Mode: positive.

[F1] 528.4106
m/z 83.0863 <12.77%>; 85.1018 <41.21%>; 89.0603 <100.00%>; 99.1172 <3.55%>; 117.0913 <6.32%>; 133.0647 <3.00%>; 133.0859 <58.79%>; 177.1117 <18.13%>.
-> [M+NH4]+ of C26H54O9; a weak lead is CCCCCCCCCCOCCOCCOCCOCCOCCOCCOCCOCCO or something close to it. Likely class: Organooxygen compounds. (p = 0.52). RT = 23.1 min.
Candidates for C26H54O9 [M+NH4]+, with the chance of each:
  CCCCCCCCCCOCCOCCOCCOCCOCCOCCOCCOCCO, p=0.47
  CC(C)CCCCCCCOCCOCCOCCOCCOCCOCCOCCOCCO, p=0.08
  CCCCCC(CCC)COCCOCCOCCOCCOCCOCCOCCOCCO, p=0.04
  not listed, p=0.41
Peaks:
  83.0863 = C6H11+
  85.1018 = C6H13+
  89.0603 = C4H9O2+
  117.0913 = C6H13O2+
  133.0859 = C6H13O3+

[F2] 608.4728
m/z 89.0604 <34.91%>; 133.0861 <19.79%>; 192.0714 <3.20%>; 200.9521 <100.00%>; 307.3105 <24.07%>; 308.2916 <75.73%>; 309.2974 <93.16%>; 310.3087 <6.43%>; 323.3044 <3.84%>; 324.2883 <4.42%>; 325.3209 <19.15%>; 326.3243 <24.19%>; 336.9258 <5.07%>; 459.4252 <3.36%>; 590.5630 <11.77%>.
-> By mass alone: 133.0861 C6H13O3+, 89.0604 C4H9O2+. RT = 23.1 min

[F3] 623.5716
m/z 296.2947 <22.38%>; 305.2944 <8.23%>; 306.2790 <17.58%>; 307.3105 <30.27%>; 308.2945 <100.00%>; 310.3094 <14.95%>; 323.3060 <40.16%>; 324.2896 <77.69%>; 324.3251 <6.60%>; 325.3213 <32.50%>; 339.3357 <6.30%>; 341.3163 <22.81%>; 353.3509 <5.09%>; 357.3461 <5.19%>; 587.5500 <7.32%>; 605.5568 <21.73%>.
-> Ion C38H75N2O4+, likely [M+H]+ of C38H74N2O4; structure open. RT = 23.1 min

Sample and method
Organism: Homo sapiens
MS platform: Exactive (Thermo Scientific)
This injection: treatment: palmitate; extract: chloroform/methanol; strain: HepG2; material: hepatoma cells
Dataset: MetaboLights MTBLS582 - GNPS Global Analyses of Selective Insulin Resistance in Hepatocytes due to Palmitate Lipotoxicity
